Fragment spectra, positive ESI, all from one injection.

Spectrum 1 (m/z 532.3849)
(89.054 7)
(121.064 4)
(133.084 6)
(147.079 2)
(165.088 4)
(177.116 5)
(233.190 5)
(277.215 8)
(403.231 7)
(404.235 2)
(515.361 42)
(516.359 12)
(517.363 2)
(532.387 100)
[M+NH4]+ of C28H50O8, probably CC(C)(C)CC(C)(C)c1ccc(OCCOCCOCCOCCOCCOCCOCCO)cc1. RT = 588 s.
Peaks: 532.387: precursor | 515.361: C28H51O8+ loss of NH3 | 403.231: C20H35O8+ (piece *c1ccc(OCCOCCOCCOCCOCCOCCOCCO)cc1) | 277.215: C18H29O2+ (piece *CCOCCOc1ccc(C(C)(C)CC(C)(C)C)cc1) | 147.079: C10H11O+
Chance of each structure for C28H50O8 [M+NH4]+: CC(C)(C)CC(C)(C)c1ccc(OCCOCCOCCOCCOCCOCCOCCO)cc1 75% | CCCCCC(C)(C)c1ccc(OCCOCCOCCOCCOCCOCCOCCO)cc1 4% | other 21%

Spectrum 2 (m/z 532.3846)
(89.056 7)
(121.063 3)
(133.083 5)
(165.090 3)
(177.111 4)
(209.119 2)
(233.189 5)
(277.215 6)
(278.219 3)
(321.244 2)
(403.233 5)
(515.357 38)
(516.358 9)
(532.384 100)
[M+NH4]+ of C28H50O8, probably CC(C)(C)CC(C)(C)c1ccc(OCCOCCOCCOCCOCCOCCOCCO)cc1. RT = 655 s.
Peaks: 532.384: precursor | 515.357: C28H51O8+ loss of NH3 | 403.233: C20H35O8+ (piece *c1ccc(OCCOCCOCCOCCOCCOCCOCCO)cc1) | 277.215: C18H29O2+ (piece *CCOCCOc1ccc(C(C)(C)CC(C)(C)C)cc1)
Chance of each structure for C28H50O8 [M+NH4]+: CC(C)(C)CC(C)(C)c1ccc(OCCOCCOCCOCCOCCOCCOCCO)cc1 76% | CCCCCC(C)(C)c1ccc(OCCOCCOCCOCCOCCOCCOCCO)cc1 4% | other 20%

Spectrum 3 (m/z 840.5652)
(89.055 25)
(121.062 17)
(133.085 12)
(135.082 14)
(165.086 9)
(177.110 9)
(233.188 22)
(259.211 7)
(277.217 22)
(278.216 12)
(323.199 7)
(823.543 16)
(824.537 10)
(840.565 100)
Ion formula probably C42H82NO15+. This scan alone may not settle the call. RT = 659 s.
Peaks: 840.565: precursor | 824.537: C41H78NO15+ loss of CH4 | 823.543: C42H79O15+ loss of NH3 | 323.199: C22H27O2+ | 277.217: C18H29O2+ | 177.110: C8H17O4+
Chance of each structure for C42H78O15 [M+NH4]+: CCCCCCCCc1ccc(OCCOCCOCCOCCOCCOCCOCCOCCOCCOCCOCCOCCOCCOCCO)cc1 10% | Triton X-100.14, CC(C)(C)CC(C)(C)c1ccc(OCCOCCOCCOCCOCCOCCOCCOCCOCCOCCOCCOCCOCCOCCO)cc1 5% | other 85%

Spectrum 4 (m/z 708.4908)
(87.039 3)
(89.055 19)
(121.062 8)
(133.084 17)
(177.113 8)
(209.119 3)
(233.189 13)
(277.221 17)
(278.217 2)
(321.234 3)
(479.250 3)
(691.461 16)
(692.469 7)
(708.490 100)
Ion formula C36H70NO12+; adduct and structure open. This scan alone may not settle the call. RT = 620 s.
Peaks: 708.490: precursor | 691.461: C36H67O12+ loss of NH3 | 479.250: C22H39O11+ | 177.113: C8H17O4+

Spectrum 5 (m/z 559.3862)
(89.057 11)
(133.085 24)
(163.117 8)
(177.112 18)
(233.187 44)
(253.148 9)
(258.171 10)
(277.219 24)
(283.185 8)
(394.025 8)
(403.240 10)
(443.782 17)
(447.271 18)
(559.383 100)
Ion formula probably C30H55O9+. This scan alone may not settle the call. RT = 597 s

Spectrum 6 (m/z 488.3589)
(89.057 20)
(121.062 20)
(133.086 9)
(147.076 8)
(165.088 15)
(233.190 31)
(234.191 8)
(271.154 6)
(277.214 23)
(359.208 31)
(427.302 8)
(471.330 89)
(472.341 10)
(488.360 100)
[M+NH4]+ of C26H46O7, probably CC(C)(C)CC(C)(C)c1ccc(OCCOCCOCCOCCOCCOCCO)cc1. RT = 621 s.
Peaks: 488.360: precursor | 471.330: C26H47O7+ loss of NH3 | 427.302: C24H43O6+ (piece *OCCOCCOCCOCCOCCOc1ccc(C(C)(C)CC(C)(C)C)cc1) | 359.208: C18H31O7+ (piece *c1ccc(OCCOCCOCCOCCOCCOCCO)cc1) | 271.154: C14H23O5+
Chance of each structure for C26H46O7 [M+NH4]+: CC(C)(C)CC(C)(C)c1ccc(OCCOCCOCCOCCOCCOCCO)cc1 74% | other 26%

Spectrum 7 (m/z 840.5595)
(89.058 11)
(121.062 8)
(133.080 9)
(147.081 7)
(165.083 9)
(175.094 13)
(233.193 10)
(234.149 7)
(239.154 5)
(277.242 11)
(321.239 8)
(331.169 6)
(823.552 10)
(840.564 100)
Ion formula probably C42H82NO15+. This scan alone may not settle the call. RT = 623 s

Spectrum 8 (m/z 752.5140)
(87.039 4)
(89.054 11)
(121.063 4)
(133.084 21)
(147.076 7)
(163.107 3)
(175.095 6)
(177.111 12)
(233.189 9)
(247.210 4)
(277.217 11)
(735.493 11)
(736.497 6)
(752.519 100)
Ion formula probably C38H74NO13+. RT = 624 s.
Peaks: 752.519: precursor | 735.493: C38H71O13+ loss of NH3 | 277.217: C18H29O2+ | 177.111: C8H17O4+ | 175.095: C8H15O4+

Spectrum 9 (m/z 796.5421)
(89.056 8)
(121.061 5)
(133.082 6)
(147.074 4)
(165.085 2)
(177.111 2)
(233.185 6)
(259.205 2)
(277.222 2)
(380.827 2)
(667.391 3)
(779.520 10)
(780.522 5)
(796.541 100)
Ion formula probably C40H78NO14+. This scan alone may not settle the call. RT = 594 s

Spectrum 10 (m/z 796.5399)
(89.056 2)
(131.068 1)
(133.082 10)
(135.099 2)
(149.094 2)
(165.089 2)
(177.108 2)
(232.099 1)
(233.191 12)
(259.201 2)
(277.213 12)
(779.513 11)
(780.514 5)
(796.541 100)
Ion formula probably C40H78NO14+. This scan alone may not settle the call. RT = 660 s.
Peaks: 796.541: precursor | 779.513: C40H75O14+ loss of NH3 | 277.213: C18H29O2+ | 149.094: C10H13O+ | 131.068: C6H11O3+
Chance of each structure for C40H74O14 [M+NH4]+: Triton X-100.13, CC(C)(C)CC(C)(C)c1ccc(OCCOCCOCCOCCOCCOCCOCCOCCOCCOCCOCCOCCOCCO)cc1 10% | CCCCCCCCc1ccc(OCCOCCOCCOCCOCCOCCOCCOCCOCCOCCOCCOCCOCCO)cc1 7% | other 83%

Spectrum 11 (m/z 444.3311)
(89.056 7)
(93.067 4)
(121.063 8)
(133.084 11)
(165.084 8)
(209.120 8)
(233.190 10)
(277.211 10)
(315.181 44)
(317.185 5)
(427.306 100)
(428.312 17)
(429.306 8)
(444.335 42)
[M+NH4]+ of C24H42O6; a weak lead is CC(C)(C)CC(C)(C)c1ccc(OCCOCCOCCOCCOCCO)cc1 or something close to it. RT = 657 s.
Peaks: 444.335: precursor | 427.306: C24H43O6+ loss of NH3 | 315.181: C16H27O6+
Chance of each structure for C24H42O6 [M+NH4]+: CC(C)(C)CC(C)(C)c1ccc(OCCOCCOCCOCCOCCO)cc1 44% | other 56%

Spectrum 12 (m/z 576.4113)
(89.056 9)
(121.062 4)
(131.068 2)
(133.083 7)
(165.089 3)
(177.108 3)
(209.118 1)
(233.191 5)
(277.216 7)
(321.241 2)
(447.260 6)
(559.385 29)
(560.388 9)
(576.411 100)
[M+NH4]+ of C30H54O9, probably Anapoe-X-114, CC(C)(C)CC(C)(C)c1ccc(OCCOCCOCCOCCOCCOCCOCCOCCO)cc1. Class: Benzene and substituted derivatives. RT = 651 s.
Peaks: 576.411: precursor | 559.385: C30H55O9+ loss of NH3 | 447.260: C22H39O9+ (piece *c1ccc(OCCOCCOCCOCCOCCOCCOCCOCCO)cc1) | 277.216: C18H29O2+ (piece *CCOCCOc1ccc(C(C)(C)CC(C)(C)C)cc1) | 209.118: C12H17O3+
Chance of each structure for C30H54O9 [M+NH4]+: Anapoe-X-114, CC(C)(C)CC(C)(C)c1ccc(OCCOCCOCCOCCOCCOCCOCCOCCO)cc1 75% | CCCCCCCCc1ccc(OCCOCCOCCOCCOCCOCCOCCOCCO)cc1 4% | other 21%

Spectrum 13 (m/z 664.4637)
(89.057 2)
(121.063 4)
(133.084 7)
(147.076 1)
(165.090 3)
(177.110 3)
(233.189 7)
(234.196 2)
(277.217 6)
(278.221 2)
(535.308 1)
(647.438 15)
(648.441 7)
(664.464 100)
Tentatively Oxtoxynol-10, CC(C)(C)CC(C)(C)c1ccc(OCCOCCOCCOCCOCCOCCOCCOCCOCCOCCO)cc1 (C34H62O11, [M+NH4]+). RT = 649 s.
Peaks: 664.464: precursor | 647.438: C34H63O11+ loss of NH3 | 535.308: C26H47O11+ | 277.217: C18H29O2+ | 177.110: C8H17O4+
Chance of each structure for C34H62O11 [M+NH4]+: Oxtoxynol-10, CC(C)(C)CC(C)(C)c1ccc(OCCOCCOCCOCCOCCOCCOCCOCCOCCOCCO)cc1 59% | CCCCCCCCc1ccc(OCCOCCOCCOCCOCCOCCOCCOCCOCCOCCO)cc1 10% | CCCCCC(C)(C)c1ccc(OCCOCCOCCOCCOCCOCCOCCOCCOCCOCCO)cc1 4% | other 27%

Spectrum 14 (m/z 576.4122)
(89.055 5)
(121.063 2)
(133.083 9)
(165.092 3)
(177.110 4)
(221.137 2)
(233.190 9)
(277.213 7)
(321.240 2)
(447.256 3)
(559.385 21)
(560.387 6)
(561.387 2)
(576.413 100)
[M+NH4]+ of C30H54O9, probably Anapoe-X-114, CC(C)(C)CC(C)(C)c1ccc(OCCOCCOCCOCCOCCOCCOCCOCCO)cc1. RT = 620 s.
Peaks: 576.413: precursor | 559.385: C30H55O9+ loss of NH3 | 447.256: C22H39O9+ (piece *c1ccc(OCCOCCOCCOCCOCCOCCOCCOCCO)cc1) | 277.213: C18H29O2+ (piece *CCOCCOc1ccc(C(C)(C)CC(C)(C)C)cc1) | 221.137: C10H21O5+ (piece *CCOCCOCCOCCOCCO) | 177.110: C8H17O4+ (piece *CCOCCOCCOCCO)
Chance of each structure for C30H54O9 [M+NH4]+: Anapoe-X-114, CC(C)(C)CC(C)(C)c1ccc(OCCOCCOCCOCCOCCOCCOCCOCCO)cc1 74% | CCCCCCCCc1ccc(OCCOCCOCCOCCOCCOCCOCCOCCO)cc1 4% | other 22%

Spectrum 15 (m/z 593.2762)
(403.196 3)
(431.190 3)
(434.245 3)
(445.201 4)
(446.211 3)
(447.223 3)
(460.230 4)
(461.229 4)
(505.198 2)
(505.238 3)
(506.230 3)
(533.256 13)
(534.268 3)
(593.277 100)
Ion formula probably C35H37N4O5+. RT = 599 s.
Peaks: 593.277: precursor | 534.268: C34H36N3O3+ loss of CHNO2 | 533.256: C33H33N4O3+ loss of C2H4O2 | 506.230: C33H32NO4+ loss of C2H5N3O | 460.230: C32H30NO2+ | 447.223: C27H31N2O4+ | 446.211: C31H28NO2+

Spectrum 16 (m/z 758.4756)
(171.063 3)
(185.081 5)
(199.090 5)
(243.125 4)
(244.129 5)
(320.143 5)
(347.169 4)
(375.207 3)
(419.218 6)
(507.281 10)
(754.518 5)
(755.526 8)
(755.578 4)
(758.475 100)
No confident formula. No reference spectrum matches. RT = 628 s

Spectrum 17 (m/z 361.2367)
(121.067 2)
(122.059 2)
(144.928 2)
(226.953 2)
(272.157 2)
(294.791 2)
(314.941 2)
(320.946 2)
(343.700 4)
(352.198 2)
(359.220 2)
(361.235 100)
Ion formula probably C22H33O4+. This scan alone may not settle the call. RT = 646 s

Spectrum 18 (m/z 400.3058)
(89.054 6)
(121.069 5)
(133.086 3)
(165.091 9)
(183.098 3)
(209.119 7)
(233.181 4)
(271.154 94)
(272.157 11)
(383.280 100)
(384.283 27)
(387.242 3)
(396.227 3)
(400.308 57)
Tentatively Triton X-45(n=4), CC(C)(C)CC(C)(C)c1ccc(OCCOCCOCCOCCO)cc1 (C22H38O5, [M+NH4]+). RT = 666 s.
Peaks: 400.308: precursor | 383.280: C22H39O5+ loss of NH3 | 271.154: C14H23O5+
Chance of each structure for C22H38O5 [M+NH4]+: Triton X-45(n=4), CC(C)(C)CC(C)(C)c1ccc(OCCOCCOCCOCCO)cc1 68% | other 32%

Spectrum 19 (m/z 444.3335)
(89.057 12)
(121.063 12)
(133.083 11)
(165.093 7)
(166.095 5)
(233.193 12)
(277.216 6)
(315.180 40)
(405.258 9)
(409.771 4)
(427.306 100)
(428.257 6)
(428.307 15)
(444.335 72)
Tentatively CC(C)(C)CC(C)(C)c1ccc(OCCOCCOCCOCCOCCO)cc1 (C24H42O6, [M+NH4]+). This scan alone may not settle the call. RT = 593 s.
Peaks: 444.335: precursor | 427.306: C24H43O6+ loss of NH3 | 315.180: C16H27O6+
Chance of each structure for C24H42O6 [M+NH4]+: CC(C)(C)CC(C)(C)c1ccc(OCCOCCOCCOCCOCCO)cc1 70% | CCCCCC(C)(C)c1ccc(OCCOCCOCCOCCOCCO)cc1 3% | other 27%

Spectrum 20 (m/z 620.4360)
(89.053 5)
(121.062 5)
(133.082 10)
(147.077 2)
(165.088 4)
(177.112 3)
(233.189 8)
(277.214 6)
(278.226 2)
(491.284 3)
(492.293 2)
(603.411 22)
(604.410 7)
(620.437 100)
Tentatively Igepal CA, CC(C)(C)CC(C)(C)c1ccc(OCCOCCOCCOCCOCCOCCOCCOCCOCCO)cc1 (C32H58O10, [M+NH4]+). RT = 637 s.
Peaks: 603.411: C32H59O10+ loss of NH3 | 491.284: C24H43O10+ | 277.214: C18H29O2+ | 177.112: C8H17O4+
Chance of each structure for C32H58O10 [M+NH4]+: Igepal CA, CC(C)(C)CC(C)(C)c1ccc(OCCOCCOCCOCCOCCOCCOCCOCCOCCO)cc1 57% | CCCCCCCCc1ccc(OCCOCCOCCOCCOCCOCCOCCOCCOCCO)cc1 13% | other 30%

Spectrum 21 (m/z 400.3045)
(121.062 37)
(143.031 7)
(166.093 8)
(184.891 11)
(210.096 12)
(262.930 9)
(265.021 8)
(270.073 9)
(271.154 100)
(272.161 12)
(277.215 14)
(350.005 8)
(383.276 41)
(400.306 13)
Ion formula C22H42NO5+; adduct and structure open. This scan alone may not settle the call. RT = 599 s.
Peaks: 400.306: precursor | 383.276: C22H39O5+ loss of NH3 | 271.154: C14H23O5+

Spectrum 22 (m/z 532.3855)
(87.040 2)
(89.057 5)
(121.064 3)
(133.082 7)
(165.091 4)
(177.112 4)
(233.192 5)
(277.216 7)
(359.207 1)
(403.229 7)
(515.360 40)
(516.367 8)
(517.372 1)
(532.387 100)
[M+NH4]+ of C28H50O8, probably CC(C)(C)CC(C)(C)c1ccc(OCCOCCOCCOCCOCCOCCOCCO)cc1. RT = 622 s.
Peaks: 532.387: precursor | 515.360: C28H51O8+ loss of NH3 | 403.229: C20H35O8+ (piece *c1ccc(OCCOCCOCCOCCOCCOCCOCCO)cc1) | 277.216: C18H29O2+ (piece *CCOCCOc1ccc(C(C)(C)CC(C)(C)C)cc1)
Chance of each structure for C28H50O8 [M+NH4]+: CC(C)(C)CC(C)(C)c1ccc(OCCOCCOCCOCCOCCOCCOCCO)cc1 75% | CCCCCC(C)(C)c1ccc(OCCOCCOCCOCCOCCOCCOCCO)cc1 4% | other 21%

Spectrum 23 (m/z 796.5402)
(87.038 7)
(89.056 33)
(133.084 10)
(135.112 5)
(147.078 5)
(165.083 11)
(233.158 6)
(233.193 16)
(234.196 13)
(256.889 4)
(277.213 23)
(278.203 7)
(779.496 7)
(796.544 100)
Ion formula probably C40H78NO14+. This scan alone may not settle the call. RT = 624 s

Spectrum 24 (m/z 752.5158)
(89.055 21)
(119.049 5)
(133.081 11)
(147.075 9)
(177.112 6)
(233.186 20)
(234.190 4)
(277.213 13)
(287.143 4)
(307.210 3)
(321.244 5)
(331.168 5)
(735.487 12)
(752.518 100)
Ion formula probably C38H74NO13+. RT = 591 s

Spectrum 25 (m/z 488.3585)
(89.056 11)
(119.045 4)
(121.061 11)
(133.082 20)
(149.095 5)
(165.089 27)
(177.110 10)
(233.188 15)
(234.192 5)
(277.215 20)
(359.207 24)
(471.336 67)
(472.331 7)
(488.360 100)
Ion formula C26H50NO7+; adduct and structure open. This scan alone may not settle the call. RT = 653 s

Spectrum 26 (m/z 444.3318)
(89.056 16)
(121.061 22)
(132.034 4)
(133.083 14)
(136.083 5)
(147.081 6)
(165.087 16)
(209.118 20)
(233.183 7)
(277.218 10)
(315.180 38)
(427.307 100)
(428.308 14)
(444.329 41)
[M+NH4]+ of C24H42O6, probably CC(C)(C)CC(C)(C)c1ccc(OCCOCCOCCOCCOCCO)cc1. This scan alone may not settle the call. RT = 626 s.
Peaks: 444.329: precursor | 427.307: C24H43O6+ loss of NH3 | 315.180: C16H27O6+ (piece *c1ccc(OCCOCCOCCOCCOCCO)cc1) | 209.118: C12H17O3+ | 147.081: C10H11O+
Chance of each structure for C24H42O6 [M+NH4]+: CC(C)(C)CC(C)(C)c1ccc(OCCOCCOCCOCCOCCO)cc1 72% | other 28%

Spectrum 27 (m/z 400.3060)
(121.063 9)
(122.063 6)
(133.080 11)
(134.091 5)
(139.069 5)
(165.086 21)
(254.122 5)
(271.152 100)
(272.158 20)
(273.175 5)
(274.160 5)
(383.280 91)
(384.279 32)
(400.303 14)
Ion formula C22H42NO5+; adduct and structure open. This scan alone may not settle the call. RT = 633 s.
Peaks: 400.303: precursor | 383.280: C22H39O5+ loss of NH3 | 271.152: C14H23O5+

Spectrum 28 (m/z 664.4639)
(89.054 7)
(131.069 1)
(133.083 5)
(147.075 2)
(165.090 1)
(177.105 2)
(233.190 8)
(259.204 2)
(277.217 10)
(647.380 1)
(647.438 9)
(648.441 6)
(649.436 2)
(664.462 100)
Tentatively Oxtoxynol-10, CC(C)(C)CC(C)(C)c1ccc(OCCOCCOCCOCCOCCOCCOCCOCCOCCOCCO)cc1 (C34H62O11, [M+NH4]+). Class: Benzene and substituted derivatives. RT = 615 s.
Peaks: 664.462: precursor | 647.438: C34H63O11+ loss of NH3 | 277.217: C18H29O2+ | 259.204: C18H27O+ | 131.069: C6H11O3+
Chance of each structure for C34H62O11 [M+NH4]+: Oxtoxynol-10, CC(C)(C)CC(C)(C)c1ccc(OCCOCCOCCOCCOCCOCCOCCOCCOCCOCCO)cc1 57% | CCCCCCCCc1ccc(OCCOCCOCCOCCOCCOCCOCCOCCOCCOCCO)cc1 10% | CCCCCC(C)(C)c1ccc(OCCOCCOCCOCCOCCOCCOCCOCCOCCOCCO)cc1 4% | other 29%

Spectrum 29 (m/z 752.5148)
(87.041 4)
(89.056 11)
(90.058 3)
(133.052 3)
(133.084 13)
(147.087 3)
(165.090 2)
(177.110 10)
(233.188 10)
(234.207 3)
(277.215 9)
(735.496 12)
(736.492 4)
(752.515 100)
Ion formula probably C38H74NO13+. RT = 657 s.
Peaks: 752.515: precursor | 277.215: C18H29O2+ | 234.207: C12H28NO3+ | 177.110: C8H17O4+
Chance of each structure for C38H70O13 [M+NH4]+: CCCCCCCCc1ccc(OCCOCCOCCOCCOCCOCCOCCOCCOCCOCCOCCOCCO)cc1 8% | CC(C)(C)CC(C)(C)c1ccc(OCCOCCOCCOCCOCCOCCOCCOCCOCCOCCOCCOCCO)cc1 3% | other 89%

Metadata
Species: Citrus sinensis
MS platform: maXis 4G
Sample: extract: ethanol (100%); material: leaf
Data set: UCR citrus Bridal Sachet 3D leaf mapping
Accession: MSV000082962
